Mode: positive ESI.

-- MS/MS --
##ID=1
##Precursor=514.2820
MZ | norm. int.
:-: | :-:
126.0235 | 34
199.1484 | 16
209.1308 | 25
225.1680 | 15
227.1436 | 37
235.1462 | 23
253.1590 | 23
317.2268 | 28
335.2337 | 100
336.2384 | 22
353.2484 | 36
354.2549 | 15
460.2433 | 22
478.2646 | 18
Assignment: Composition C26H44NO7S+; not identified further. Class: Steroids and steroid derivatives. It comes off at 4.0 min.
Peak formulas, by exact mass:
  478.2646 C26H40NO5S+ (2 H2O lost)
  354.2549 C24H34O2+•
  317.2268 C24H29+
  253.1590 C18H21O+
  235.1462 C18H19+
  227.1436 C16H19O+
  225.1680 C14H25S+
  209.1308 C16H17+
  199.1484 C15H19+

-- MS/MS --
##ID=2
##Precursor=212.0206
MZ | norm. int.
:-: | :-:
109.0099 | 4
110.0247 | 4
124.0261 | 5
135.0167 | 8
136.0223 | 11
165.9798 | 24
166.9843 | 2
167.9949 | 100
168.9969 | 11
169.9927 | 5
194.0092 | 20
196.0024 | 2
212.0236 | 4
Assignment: Composition C9H10NOS2+; not identified further. A better scan would help confirm this. It comes off at 4.1 min.

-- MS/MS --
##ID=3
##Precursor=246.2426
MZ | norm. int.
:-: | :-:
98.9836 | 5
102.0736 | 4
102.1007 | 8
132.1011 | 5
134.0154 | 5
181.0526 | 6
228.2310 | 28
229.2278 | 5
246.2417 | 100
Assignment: Ion formula probably C14H32NO2+. It comes off at 4.2 min.
Peak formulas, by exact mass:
  246.2417 precursor
  228.2310 C14H30NO+ (H2O lost)
  132.1011 C6H14NO2+

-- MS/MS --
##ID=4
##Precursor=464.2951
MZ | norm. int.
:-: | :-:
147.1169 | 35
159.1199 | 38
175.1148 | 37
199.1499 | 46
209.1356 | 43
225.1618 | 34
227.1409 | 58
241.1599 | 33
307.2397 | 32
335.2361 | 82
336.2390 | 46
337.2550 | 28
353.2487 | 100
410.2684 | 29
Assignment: Formula candidates: C23H47NO4PS+ 0.09. By mass alone: 147.1169 C11H15+. It comes off at 4.3 min.

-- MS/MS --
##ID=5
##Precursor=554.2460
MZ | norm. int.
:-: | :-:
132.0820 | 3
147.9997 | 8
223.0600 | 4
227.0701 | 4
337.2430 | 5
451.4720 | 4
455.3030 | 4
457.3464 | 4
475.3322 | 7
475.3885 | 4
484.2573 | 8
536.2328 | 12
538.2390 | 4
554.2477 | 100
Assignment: Ion formula probably C29H36N3O8+. A better scan would help confirm this. It comes off at 4.3 min.

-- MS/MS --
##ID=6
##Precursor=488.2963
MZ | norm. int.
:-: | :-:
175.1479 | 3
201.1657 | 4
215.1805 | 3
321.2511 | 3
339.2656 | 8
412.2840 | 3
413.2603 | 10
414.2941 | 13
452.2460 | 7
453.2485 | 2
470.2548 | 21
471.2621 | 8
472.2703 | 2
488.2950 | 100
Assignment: Composition C26H43NNaO6+; not identified further. A better scan would help confirm this. It comes off at 4.6 min.

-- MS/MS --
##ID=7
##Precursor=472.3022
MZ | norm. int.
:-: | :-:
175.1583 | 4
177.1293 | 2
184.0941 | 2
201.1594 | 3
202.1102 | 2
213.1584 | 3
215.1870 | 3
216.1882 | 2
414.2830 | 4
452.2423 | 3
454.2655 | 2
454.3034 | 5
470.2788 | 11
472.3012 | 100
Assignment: Ion formula probably C26H43NNaO5+. A better scan would help confirm this. It comes off at 4.6 min.

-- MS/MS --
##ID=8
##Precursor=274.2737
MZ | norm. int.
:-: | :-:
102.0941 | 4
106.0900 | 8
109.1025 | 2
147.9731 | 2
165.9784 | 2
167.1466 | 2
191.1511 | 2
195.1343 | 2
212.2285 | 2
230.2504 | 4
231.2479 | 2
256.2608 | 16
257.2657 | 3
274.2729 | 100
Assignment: Composition C16H36NO2+; not identified further. It comes off at 4.7 min.

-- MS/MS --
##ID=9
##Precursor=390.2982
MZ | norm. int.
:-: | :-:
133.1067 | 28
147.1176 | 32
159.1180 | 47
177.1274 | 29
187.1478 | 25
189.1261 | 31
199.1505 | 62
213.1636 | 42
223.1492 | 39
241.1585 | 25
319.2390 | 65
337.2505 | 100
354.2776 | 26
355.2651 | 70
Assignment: Composition C24H40NO3+; not identified further. A better scan would help confirm this. It comes off at 4.8 min.

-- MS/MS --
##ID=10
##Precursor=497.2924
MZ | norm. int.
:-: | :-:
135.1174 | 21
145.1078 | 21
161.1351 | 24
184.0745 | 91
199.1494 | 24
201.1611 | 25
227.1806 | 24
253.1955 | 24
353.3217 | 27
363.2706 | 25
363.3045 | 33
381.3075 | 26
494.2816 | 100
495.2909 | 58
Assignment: By mass alone: 135.1174 C10H15+. It comes off at 5.0 min.

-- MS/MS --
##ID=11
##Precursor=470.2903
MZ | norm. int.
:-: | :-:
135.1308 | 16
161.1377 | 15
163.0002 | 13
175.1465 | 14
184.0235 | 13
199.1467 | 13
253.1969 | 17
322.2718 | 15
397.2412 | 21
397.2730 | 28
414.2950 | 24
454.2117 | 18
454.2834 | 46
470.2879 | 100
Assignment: No confident match or formula. It comes off at 5.1 min.

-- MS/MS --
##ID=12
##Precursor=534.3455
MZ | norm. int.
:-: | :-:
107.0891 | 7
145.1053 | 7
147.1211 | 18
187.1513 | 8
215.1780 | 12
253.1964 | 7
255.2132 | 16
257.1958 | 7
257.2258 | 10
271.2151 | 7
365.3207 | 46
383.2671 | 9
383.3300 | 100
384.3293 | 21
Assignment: Ion formula probably C27H52NO7S+. A better scan would help confirm this. It comes off at 5.5 min.
Peak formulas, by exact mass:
  384.3293 C23H46NOS+
  365.3207 C24H45S+
  257.2258 C19H29+
  255.2132 C16H31S+
  215.1780 C16H23+
  187.1513 C11H23S+
  147.1211 C8H19S+
  145.1053 C8H17S+

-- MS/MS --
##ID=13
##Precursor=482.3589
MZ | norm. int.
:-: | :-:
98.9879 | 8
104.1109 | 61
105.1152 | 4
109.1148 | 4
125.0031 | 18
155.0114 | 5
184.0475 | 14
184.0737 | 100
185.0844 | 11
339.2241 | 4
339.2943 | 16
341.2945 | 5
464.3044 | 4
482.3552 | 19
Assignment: Likely formula C24H52NO6P ([M+H]+, ion C24H53NO6P+). A better scan would help confirm this. It comes off at 6.0 min.
Peak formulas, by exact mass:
  482.3552 precursor
  184.0737 C5H15NO4P+

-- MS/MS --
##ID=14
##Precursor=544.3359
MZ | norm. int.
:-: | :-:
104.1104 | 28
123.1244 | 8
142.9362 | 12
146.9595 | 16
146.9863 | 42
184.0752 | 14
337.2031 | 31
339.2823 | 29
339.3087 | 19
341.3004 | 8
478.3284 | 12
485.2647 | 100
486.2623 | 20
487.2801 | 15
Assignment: Tentatively the lipid LPC 20:4 (C28H50NO7P, [M+H]+). It comes off at 6.1 min.
Peak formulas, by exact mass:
  487.2801 C25H44O7P+ (C3H7N lost)
  486.2623 C24H41NO7P+ (C4H10 lost)
  485.2647 C25H42O7P+ (C3H9N lost)
  478.3284 C24H49NO6P+ (C4H2O lost)
  184.0752 C12H10NO+

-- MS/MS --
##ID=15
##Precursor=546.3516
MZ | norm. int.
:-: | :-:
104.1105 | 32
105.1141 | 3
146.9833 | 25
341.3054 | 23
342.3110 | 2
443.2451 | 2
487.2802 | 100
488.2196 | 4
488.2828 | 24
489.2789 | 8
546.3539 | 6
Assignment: Tentatively the lipid LPC 18:0 (C26H54NO7P, [M+Na]+). It comes off at 6.4 min.
Peak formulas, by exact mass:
  546.3539 precursor
  487.2802 C23H45NaO7P+ (C3H9N lost)
  341.3054 C21H41O3+

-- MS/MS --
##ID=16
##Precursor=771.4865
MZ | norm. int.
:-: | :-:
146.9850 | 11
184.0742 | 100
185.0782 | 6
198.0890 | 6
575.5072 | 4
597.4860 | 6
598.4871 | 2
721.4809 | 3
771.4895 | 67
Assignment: Tentatively the lipid PS 34:5 (C40H68NO10P, [M+NH4]+). A better scan would help confirm this. It comes off at 6.5 min.
Peak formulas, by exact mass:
  771.4895 precursor
  198.0890 C6H17NO4P+

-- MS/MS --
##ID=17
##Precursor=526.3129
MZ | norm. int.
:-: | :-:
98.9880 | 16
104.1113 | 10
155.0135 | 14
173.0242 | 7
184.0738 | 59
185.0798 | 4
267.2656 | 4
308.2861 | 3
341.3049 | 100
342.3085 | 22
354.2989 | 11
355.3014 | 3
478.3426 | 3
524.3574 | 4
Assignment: Tentatively the lipid LPS 18:0 (C24H48NO9P, [M+H]+). It comes off at 6.6 min.
Peak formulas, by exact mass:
  354.2989 C21H40NO3+
  341.3049 C21H41O3+
  184.0738 C5H15NO4P+

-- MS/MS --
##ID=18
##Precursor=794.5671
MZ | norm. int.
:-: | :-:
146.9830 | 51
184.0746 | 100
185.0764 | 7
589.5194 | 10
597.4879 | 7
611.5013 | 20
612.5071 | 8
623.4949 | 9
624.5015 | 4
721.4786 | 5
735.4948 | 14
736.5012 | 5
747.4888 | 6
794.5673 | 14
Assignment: Likely formula C45H80NO8P ([M+H]+, ion C45H81NO8P+). A better scan would help confirm this. It comes off at 7.9 min.
Peak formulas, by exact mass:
  794.5673 precursor
  735.4948 C42H72O8P+ (C3H9N lost)
  721.4786 C41H70O8P+ (C4H11N lost)
  589.5194 C38H69O4+
  184.0746 C12H10NO+

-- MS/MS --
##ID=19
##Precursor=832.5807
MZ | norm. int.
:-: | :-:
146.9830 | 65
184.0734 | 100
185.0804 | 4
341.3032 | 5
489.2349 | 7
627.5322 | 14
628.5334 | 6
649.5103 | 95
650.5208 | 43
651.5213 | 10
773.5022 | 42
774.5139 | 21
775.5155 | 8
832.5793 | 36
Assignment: Ion formula probably C46H84NNaO8P+. It comes off at 8.3 min.
Peak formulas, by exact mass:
  832.5793 precursor
  774.5139 C43H76NaO8P+•
  773.5022 C43H75NaO8P+ (C3H9N lost)
  650.5208 C37H74NNaO4P+
  489.2349 C25H39NaO6P+
  341.3032 C21H41O3+
  185.0804 C9H13O4+

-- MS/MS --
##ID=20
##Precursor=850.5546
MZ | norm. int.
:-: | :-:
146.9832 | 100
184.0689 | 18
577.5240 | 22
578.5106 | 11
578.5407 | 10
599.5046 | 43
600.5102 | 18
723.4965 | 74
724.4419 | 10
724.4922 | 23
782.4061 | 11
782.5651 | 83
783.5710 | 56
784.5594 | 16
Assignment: Ion formula probably C45H82NNaO10P+. Another ion of the same compound would help confirm this. It comes off at 8.5 min.
Peak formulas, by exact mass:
  783.5710 C44H82NO8P+•
  599.5046 C39H67O4+
  577.5240 C40H67NO+•

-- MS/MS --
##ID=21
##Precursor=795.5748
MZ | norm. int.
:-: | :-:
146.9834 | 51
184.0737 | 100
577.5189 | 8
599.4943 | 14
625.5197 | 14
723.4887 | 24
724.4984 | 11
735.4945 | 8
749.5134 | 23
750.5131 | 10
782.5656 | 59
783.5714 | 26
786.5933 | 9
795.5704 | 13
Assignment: Ion formula probably C45H81NO8P+. What was isolated is the M+1 isotope of that ion. It comes off at 8.7 min.

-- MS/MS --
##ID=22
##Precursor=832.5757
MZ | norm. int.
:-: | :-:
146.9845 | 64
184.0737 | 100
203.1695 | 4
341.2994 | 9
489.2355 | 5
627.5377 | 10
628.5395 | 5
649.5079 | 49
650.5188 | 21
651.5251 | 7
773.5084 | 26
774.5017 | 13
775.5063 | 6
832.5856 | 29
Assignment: Ion formula probably C46H84NNaO8P+. Class: Glycerophospholipids. It comes off at 8.8 min.
Peak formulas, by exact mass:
  832.5856 precursor
  774.5017 C42H74NNaO8P+ (C4H10 lost)
  773.5084 C43H75NaO8P+ (C3H9N lost)
  489.2355 C25H39NaO6P+

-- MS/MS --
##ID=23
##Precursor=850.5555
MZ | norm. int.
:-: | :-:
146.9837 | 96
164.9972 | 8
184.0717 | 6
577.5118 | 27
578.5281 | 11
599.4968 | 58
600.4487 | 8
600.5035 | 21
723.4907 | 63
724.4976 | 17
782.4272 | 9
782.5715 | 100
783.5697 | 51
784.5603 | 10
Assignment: Ion formula probably C45H82NNaO10P+. Another ion of the same compound would help confirm this. It comes off at 9.0 min.

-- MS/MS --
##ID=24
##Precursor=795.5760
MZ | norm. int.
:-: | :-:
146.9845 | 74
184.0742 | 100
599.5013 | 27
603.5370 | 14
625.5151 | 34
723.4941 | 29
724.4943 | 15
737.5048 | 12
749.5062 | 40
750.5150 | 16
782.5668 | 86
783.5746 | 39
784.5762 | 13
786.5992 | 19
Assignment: Ion formula probably C45H81NO8P+. It comes off at 9.3 min.

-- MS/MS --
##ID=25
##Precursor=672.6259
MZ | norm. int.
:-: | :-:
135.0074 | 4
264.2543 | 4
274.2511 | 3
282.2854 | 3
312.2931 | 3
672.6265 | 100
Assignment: Ion formula probably C42H83NNaO3+. Another ion of the same compound would help confirm this. It comes off at 9.4 min.

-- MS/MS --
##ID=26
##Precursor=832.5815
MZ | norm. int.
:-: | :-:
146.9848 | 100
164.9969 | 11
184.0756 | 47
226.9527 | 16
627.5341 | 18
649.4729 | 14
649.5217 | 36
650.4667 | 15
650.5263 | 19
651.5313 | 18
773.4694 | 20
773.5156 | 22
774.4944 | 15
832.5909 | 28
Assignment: Likely the lipid PC O-38:5;O (C46H84NO8P, [M+Na]+). It comes off at 9.5 min.
Peak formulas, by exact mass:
  832.5909 precursor
  649.5217 C43H69O4+
  649.4729 C33H71NaO8P+
  184.0756 C12H10NO+

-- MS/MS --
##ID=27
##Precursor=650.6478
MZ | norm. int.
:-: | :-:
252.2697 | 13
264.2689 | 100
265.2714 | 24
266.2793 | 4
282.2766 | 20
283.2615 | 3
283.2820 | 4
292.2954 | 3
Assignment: Tentatively the lipid Cer 42:1;O2 (C42H83NO3, [M+H]+). A better scan would help confirm this. It comes off at 9.6 min.
Peak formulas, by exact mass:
  264.2689 C18H34N+
  252.2697 C17H34N+

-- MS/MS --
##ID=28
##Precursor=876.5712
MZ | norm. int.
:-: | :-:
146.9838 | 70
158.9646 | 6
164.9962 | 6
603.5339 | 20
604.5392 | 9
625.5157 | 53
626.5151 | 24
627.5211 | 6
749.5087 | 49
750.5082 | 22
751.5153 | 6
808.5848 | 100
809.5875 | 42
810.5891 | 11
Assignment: Ion formula probably C47H84NNaO10P+. Another ion of the same compound would help confirm this. It comes off at 9.6 min.

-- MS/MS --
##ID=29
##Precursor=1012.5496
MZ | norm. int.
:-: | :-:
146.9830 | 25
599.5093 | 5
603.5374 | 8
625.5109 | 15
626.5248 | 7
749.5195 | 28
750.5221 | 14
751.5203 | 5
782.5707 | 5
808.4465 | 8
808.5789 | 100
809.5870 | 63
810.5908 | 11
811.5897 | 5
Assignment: Ion formula probably C53H84NNaO14P+. A better scan would help confirm this. It comes off at 10.1 min.

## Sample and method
Source given for the study: animalia
Mass spectrometer: maXis
Preparation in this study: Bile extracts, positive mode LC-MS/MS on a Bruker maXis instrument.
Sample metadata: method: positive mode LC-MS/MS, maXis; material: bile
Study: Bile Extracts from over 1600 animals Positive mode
